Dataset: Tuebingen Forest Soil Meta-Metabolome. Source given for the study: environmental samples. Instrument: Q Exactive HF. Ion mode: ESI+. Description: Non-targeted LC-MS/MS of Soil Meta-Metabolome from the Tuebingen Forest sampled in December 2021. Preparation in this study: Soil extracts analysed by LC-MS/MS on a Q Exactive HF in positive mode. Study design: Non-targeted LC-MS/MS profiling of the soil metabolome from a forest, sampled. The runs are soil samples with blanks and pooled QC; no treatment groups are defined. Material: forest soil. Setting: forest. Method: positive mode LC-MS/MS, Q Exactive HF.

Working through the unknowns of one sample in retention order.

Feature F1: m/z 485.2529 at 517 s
peak_list = [(217.1586,100.0,"C15H21O+"),(74.0970,84.0),(153.0546,38.7,"C8H9O3+"),(93.0339,27.0,"C6H5O+"),(109.1014,22.4,"C8H13+"),(123.1170,21.8,"C9H15+"),(218.1624,20.1),(147.0805,18.8),(269.1898,16.7,"C19H25O+"),(125.0600,15.6,"C7H9O2+"),(137.0598,14.6,"C8H9O2+"),(315.1956,13.3,"C20H27O3+ loss of C8H10O4"),(107.0857,12.9,"C8H11+"),(93.0702,11.9,"C7H9+")]
Annotation: Ion formula probably C28H37O7+. Estimated probability 0.64.

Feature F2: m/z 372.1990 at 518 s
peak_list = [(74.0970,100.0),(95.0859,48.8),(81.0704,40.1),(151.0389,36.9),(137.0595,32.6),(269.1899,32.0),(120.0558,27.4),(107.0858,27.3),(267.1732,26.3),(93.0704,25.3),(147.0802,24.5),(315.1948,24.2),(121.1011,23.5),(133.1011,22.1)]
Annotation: Low-mass fragments fit 151.0389 C8H7O3+, 120.0558 C6H6N3+, 107.0858 C8H11+, 95.0859 C7H11+, 93.0704 C7H9+, 81.0704 C6H9+, 74.0970 C4H12N+. Candidate ion formulas, none certain: C22H30NO2S+, score 0.27.

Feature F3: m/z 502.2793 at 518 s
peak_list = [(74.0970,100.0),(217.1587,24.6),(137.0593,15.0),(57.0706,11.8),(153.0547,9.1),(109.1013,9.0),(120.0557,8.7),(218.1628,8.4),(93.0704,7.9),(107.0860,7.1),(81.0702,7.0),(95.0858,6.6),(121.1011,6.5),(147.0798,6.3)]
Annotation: Low-mass fragments fit 153.0547 C8H9O3+, 120.0557 C6H6N3+, 109.1013 C8H13+, 107.0860 C8H11+, 95.0858 C7H11+, 93.0704 C7H9+, 81.0702 C6H9+, 74.0970 C4H12N+.

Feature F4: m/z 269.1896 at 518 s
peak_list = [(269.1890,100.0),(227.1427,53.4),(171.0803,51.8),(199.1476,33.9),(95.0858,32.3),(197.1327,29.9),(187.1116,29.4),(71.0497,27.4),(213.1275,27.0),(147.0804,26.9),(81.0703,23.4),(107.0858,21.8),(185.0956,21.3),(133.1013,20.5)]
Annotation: Losses from the precursor: C3H6 to 227.1427, C4H8 to 213.1275. Low-mass fragments fit 107.0858 C8H11+, 95.0858 C7H11+, 81.0703 C6H9+, 71.0497 C4H7O+.

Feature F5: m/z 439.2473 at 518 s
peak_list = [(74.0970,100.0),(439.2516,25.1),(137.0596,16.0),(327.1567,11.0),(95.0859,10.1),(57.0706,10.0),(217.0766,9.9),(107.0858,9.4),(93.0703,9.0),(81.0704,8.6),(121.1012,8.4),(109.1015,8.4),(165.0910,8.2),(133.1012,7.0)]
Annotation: Low-mass fragments fit 109.1015 C8H13+, 107.0858 C8H11+, 95.0859 C7H11+, 93.0703 C7H9+, 81.0704 C6H9+, 74.0970 C4H12N+. Candidate ion formulas, none certain: C19H39N2O7S+, score 0.10.

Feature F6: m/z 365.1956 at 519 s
peak_list = [(74.0970,100.0),(121.1013,44.8),(167.1068,43.9,"C10H15O2+ loss of C10H14O4"),(107.0858,42.6,"C8H11+"),(137.0599,41.2,"C8H9O2+"),(149.0961,38.7),(95.0859,35.1,"C7H11+"),(205.0855,31.2,"C12H13O3+ loss of C8H16O3"),(145.0649,31.0,"C10H9O+"),(93.0703,27.8,"C7H9+"),(177.0906,27.0,"C11H13O2+ loss of C9H16O4"),(81.0703,26.4,"C6H9+"),(109.1014,25.7,"C8H13+"),(133.1012,22.2)]
Annotation: Likely formula C20H28O6 ([M+H]+, ion C20H29O6+). Estimated probability 0.84.

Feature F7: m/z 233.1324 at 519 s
peak_list = [(233.1325,100.0,"precursor"),(205.1014,42.9,"C16H13+ loss of C2H4"),(218.1085,29.0),(192.0931,26.0,"C15H12+•"),(203.0854,13.5,"C16H11+ loss of C2H6"),(119.0857,12.7,"C9H11+ loss of C9H6"),(175.0752,11.1),(105.0703,10.8,"C8H9+ loss of C10H8"),(175.1115,10.3),(159.1166,9.8),(193.1007,9.8,"C15H13+ loss of C3H4"),(145.1010,9.8),(107.0858,9.7,"C8H11+ loss of C10H6"),(215.1429,9.6)]
Annotation: Ion formula probably C18H17+. Estimated probability 0.65.

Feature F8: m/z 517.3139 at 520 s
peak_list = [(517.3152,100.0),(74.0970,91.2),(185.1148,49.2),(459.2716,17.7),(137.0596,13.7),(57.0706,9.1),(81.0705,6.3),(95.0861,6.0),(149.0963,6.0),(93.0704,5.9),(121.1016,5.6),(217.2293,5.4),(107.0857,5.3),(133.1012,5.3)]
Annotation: Ion formula probably C30H45O7+. The call may need more than this one scan. Much of the strong signal is not assigned to this ion.

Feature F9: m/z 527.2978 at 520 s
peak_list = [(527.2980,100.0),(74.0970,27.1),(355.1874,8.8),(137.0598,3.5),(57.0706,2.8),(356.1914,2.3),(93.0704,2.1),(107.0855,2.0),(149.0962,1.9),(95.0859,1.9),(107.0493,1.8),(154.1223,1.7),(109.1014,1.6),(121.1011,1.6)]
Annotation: Ion formula probably C29H44NaO7+. Another ion of the same compound would help confirm this.

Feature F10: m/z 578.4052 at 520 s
peak_list = [(74.0970,100.0,"C4H12N+"),(333.2059,17.7,"C20H29O4+"),(57.0706,11.5,"C4H9+"),(287.2006,5.6,"C19H27O2+"),(75.1002,4.9),(334.2088,4.1),(137.0596,3.9),(149.0964,3.3),(95.0860,3.0),(107.0860,2.6),(93.0704,2.5),(121.1015,2.3),(269.1904,2.3),(109.1017,2.2)]
Annotation: Ion formula probably C33H56NO7+. Estimated probability 0.57.

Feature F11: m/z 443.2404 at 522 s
peak_list = [(443.2395,100.0,"precursor"),(207.0992,12.9,"C10H16NaO3+"),(74.0970,8.5),(259.1303,3.3,"C14H20NaO3+ loss of C10H16O3"),(208.1022,1.4),(93.0702,1.4,"C7H9+"),(137.0594,1.4,"C8H9O2+"),(107.0496,1.2,"C7H7O+"),(206.0917,1.2),(95.0863,1.2,"C7H11+"),(81.0706,1.1,"C6H9+"),(119.0854,1.1,"C9H11+"),(107.0857,1.0,"C8H11+"),(133.1013,1.0)]
Annotation: Ion formula probably C24H36NaO6+. Estimated probability 0.68.

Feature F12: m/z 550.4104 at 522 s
peak_list = [(74.0970,100.0),(57.0706,10.2,"C4H9+"),(137.0597,5.6,"C8H9O2+"),(107.0859,4.5,"C8H11+"),(93.0703,4.4,"C7H9+"),(383.1455,4.3),(75.1002,4.2),(95.0860,4.1,"C7H11+"),(81.0704,4.1,"C6H9+"),(185.1144,3.8),(133.1009,3.8),(149.0958,3.7),(119.0853,3.4),(145.1007,3.3)]
Annotation: Ion formula probably C32H56NO6+. Estimated probability 0.72.

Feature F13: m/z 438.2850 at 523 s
peak_list = [(175.1481,100.0,"C13H19+"),(74.0970,96.1),(207.0651,47.5,"C11H11O4+"),(219.1378,42.4,"C14H19O2+"),(193.1590,28.5,"C13H21O+"),(119.0857,26.9,"C9H11+"),(105.0702,18.4,"C8H9+"),(173.1326,18.4,"C13H17+"),(133.1013,17.0),(95.0859,16.5,"C7H11+"),(176.1516,14.9),(109.1014,14.6,"C8H13+"),(191.1429,14.1,"C13H19O+"),(177.0545,13.6,"C10H9O3+")]
Annotation: Ion formula probably C24H40NO6+. Estimated probability 0.90.

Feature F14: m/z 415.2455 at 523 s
peak_list = [(415.2454,100.0,"precursor"),(74.0970,15.0),(195.0989,5.0,"C9H16NaO3+"),(107.0857,3.3,"C8H11+"),(243.1352,2.8,"C14H20NaO2+ loss of C9H16O3"),(81.0702,2.6,"C6H9+"),(95.0860,2.5,"C7H11+"),(133.1016,2.3),(57.0706,2.3,"C4H9+"),(119.0857,2.1,"C9H11+"),(93.0705,2.0,"C7H9+"),(121.1011,1.9),(231.1364,1.7,"C13H20NaO2+ loss of C10H16O3"),(149.0960,1.7)]
Annotation: Likely formula C23H36O5 ([M+Na]+, ion C23H36NaO5+). Estimated probability 0.81.

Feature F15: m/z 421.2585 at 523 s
peak_list = [(74.0971,100.0),(175.1481,72.4,"C13H19+"),(219.1381,33.5,"C14H19O2+"),(119.0858,29.1,"C9H11+"),(133.1014,20.2),(173.1324,19.7,"C13H17+"),(109.0651,17.9,"C7H9O+"),(105.0703,17.2,"C8H9+"),(95.0860,15.4,"C7H11+"),(193.1590,15.3,"C13H21O+"),(81.0704,15.2,"C6H9+"),(109.1015,13.9,"C8H13+"),(57.0706,11.9,"C4H9+"),(107.0859,11.3,"C8H11+")]
Annotation: Ion formula probably C24H37O6+. Another ion of the same compound would help confirm this. Estimated probability 0.87.

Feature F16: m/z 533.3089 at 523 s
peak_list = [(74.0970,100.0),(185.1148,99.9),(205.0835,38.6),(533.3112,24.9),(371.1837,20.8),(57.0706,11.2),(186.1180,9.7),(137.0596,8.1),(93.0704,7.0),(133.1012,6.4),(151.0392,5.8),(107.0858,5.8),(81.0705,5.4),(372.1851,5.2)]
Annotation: Ion formula probably C30H45O8+. The call may need more than this one scan. Much of the strong signal is not assigned to this ion.

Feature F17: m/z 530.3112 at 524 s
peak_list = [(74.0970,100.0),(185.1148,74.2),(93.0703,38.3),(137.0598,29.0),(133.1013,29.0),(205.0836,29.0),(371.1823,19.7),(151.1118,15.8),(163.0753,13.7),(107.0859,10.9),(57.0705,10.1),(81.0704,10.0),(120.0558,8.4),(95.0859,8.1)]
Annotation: Low-mass fragments fit 151.1118 C10H15O+, 120.0558 C6H6N3+, 107.0859 C8H11+, 95.0859 C7H11+, 93.0703 C7H9+, 81.0704 C6H9+, 74.0970 C4H12N+, 57.0705 C4H9+.

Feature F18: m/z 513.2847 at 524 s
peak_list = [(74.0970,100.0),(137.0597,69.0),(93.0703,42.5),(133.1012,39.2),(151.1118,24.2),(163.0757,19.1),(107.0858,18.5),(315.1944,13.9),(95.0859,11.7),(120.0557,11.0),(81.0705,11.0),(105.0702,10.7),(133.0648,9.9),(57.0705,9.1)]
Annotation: Low-mass fragments fit 151.1118 C10H15O+, 120.0557 C6H6N3+, 107.0858 C8H11+, 105.0702 C8H9+, 95.0859 C7H11+, 93.0703 C7H9+, 81.0705 C6H9+, 74.0970 C4H12N+, 57.0705 C4H9+.

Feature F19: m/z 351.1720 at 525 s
peak_list = [(269.1897,100.0,"C19H25O+ loss of CH3ClO2"),(297.1848,71.4,"C20H25O2+ loss of H3ClO"),(107.0858,44.6,"C8H11+"),(213.1275,42.5,"C15H17O+ loss of C5H11ClO2"),(81.0705,39.8,"C6H9+"),(351.1719,36.9,"precursor"),(74.0971,31.2),(93.0703,30.3,"C7H9+"),(167.1064,30.0,"C10H15O2+ loss of C10H13ClO"),(95.0860,29.5,"C7H11+"),(229.0493,26.3),(121.1013,25.7),(270.1937,23.8),(133.1010,22.8)]
Annotation: Ion formula probably C20H28ClO3+. Estimated probability 0.63.
Candidates for C20H27ClO3 [M+H]+, with the chance of each: CC12CCC3(Cl)C(CCC4=CC(=O)CCC43C)C1CCC2C(=O)O (13%); CC1(O)CCC2C3CCC4=CC(=O)CCC4(C)C3(Cl)C(=O)CC21C (12%); CC12CCC(=O)C(Cl)=C1CCC1C2C(=O)CC2(C)C1CCC2(C)O (4%); other (71%)

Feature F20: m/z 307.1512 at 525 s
peak_list = [(109.1014,100.0,"C8H13+ loss of C7H11NaO5"),(95.0859,30.4,"C7H11+"),(81.0704,29.5,"C6H9+"),(135.1168,29.1,"C10H15+ loss of C5H9NaO5"),(193.1587,21.0,"C13H21O+ loss of C2H3NaO4"),(137.0960,20.2,"C9H13O+ loss of C6H11NaO4"),(83.0496,18.4,"C5H7O+"),(67.0548,17.8,"C5H7+"),(69.0704,17.0,"C5H9+"),(107.0857,15.2,"C8H11+"),(121.1013,15.1),(123.0807,15.1),(151.1481,14.9,"C11H19+ loss of C4H5NaO5"),(109.0651,14.6,"C7H9O+ loss of C8H15NaO4")]
Annotation: Ion formula probably C15H24NaO5+. Estimated probability 0.54.

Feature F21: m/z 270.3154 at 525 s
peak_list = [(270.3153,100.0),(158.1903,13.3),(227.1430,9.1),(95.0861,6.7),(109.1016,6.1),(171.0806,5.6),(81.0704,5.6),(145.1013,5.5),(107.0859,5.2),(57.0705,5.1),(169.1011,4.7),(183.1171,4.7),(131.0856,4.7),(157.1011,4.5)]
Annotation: Ion formula C18H40N+; adduct and structure open.

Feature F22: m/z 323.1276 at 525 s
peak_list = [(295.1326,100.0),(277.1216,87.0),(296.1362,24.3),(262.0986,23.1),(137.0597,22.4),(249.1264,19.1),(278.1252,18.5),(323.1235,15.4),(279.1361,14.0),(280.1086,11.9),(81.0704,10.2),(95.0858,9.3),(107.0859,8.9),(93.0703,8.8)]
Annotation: Ion formula C20H19O4+; adduct and structure open.

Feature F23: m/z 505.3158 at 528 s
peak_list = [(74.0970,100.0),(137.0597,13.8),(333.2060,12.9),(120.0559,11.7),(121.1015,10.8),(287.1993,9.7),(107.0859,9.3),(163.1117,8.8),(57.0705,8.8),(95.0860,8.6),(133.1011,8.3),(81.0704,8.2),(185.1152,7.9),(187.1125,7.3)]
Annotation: Low-mass fragments fit 163.1117 C11H15O+, 120.0559 C6H6N3+, 107.0859 C8H11+, 95.0860 C7H11+, 81.0704 C6H9+, 74.0970 C4H12N+, 57.0705 C4H9+.

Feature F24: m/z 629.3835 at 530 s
peak_list = [(74.0970,100.0),(315.1953,70.5,"C20H27O3+"),(187.1118,58.4,"C13H15O+"),(137.0598,25.1,"C8H9O2+"),(316.1993,19.3),(120.0561,18.8),(317.2109,13.9,"C20H29O3+"),(107.0858,13.1,"C8H11+"),(149.0962,12.8),(57.0705,11.7,"C4H9+"),(89.0602,10.1),(304.1656,9.8),(121.1014,9.7),(107.0498,9.7,"C7H7O+")]
Annotation: Ion formula C40H53O6+; adduct and structure open. Another ion of the same compound would help confirm this. Estimated probability 0.96.

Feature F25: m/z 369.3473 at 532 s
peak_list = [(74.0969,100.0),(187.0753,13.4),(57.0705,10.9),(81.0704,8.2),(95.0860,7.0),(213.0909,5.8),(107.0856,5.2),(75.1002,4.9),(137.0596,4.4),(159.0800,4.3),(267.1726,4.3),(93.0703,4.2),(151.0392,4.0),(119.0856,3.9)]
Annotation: Candidate ion formulas, none certain: C22H45N2O2+, score 0.67. Top candidate: [M+H]+ of C22H44N2O2. Assuming C22H45N2O2+: peaks explained: 137.0596 C8H9O2+, 107.0856 C8H11+, 95.0860 C7H11+, 93.0703 C7H9+, 81.0704 C6H9+, 74.0969 C4H12N+, 57.0705 C4H9+.

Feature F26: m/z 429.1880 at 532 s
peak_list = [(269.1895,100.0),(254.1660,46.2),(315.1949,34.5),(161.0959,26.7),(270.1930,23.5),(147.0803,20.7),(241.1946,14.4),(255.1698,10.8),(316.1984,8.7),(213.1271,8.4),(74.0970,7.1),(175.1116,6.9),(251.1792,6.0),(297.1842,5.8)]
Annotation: Ion formula probably C22H30NaO7+. Another ion of the same compound would help confirm this.

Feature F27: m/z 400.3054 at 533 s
peak_list = [(74.0970,100.0),(107.0858,94.7,"C8H11+"),(175.1481,92.2,"C13H19+"),(193.1585,74.5,"C13H21O+"),(135.1168,64.6,"C10H15+"),(71.0498,51.1,"C4H7O+"),(105.0702,47.3,"C8H9+"),(133.1012,42.5),(119.0858,33.6,"C9H11+"),(95.0860,26.2,"C7H11+"),(121.1013,26.0),(211.1686,25.5),(120.0556,25.0),(93.0703,24.0,"C7H9+")]
Annotation: Ion formula probably C22H42NO5+. Estimated probability 0.81.

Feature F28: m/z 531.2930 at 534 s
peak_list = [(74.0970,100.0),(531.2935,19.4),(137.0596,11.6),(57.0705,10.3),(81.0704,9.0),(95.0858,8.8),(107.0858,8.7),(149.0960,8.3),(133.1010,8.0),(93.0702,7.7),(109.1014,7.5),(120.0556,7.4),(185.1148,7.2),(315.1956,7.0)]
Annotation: Low-mass fragments fit 120.0556 C6H6N3+, 109.1014 C8H13+, 107.0858 C8H11+, 95.0858 C7H11+, 93.0702 C7H9+, 81.0704 C6H9+, 74.0970 C4H12N+, 57.0705 C4H9+.

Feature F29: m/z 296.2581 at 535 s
peak_list = [(145.1011,100.0),(95.0859,56.8,"C7H11+"),(81.0704,53.0,"C6H9+"),(67.0549,35.9,"C5H7+"),(109.1014,29.8,"C8H13+ loss of C10H21NO2"),(251.1792,28.7),(253.1947,25.4),(195.1169,21.2),(69.0704,19.9,"C5H9+"),(121.1014,18.8),(93.0703,18.4,"C7H9+"),(83.0860,18.2,"C6H11+"),(107.0859,17.4,"C8H11+ loss of C10H23NO2"),(211.1480,17.4)]
Annotation: Likely formula C18H30O2 ([M+NH4]+, ion C18H34NO2+). Estimated probability 0.84.
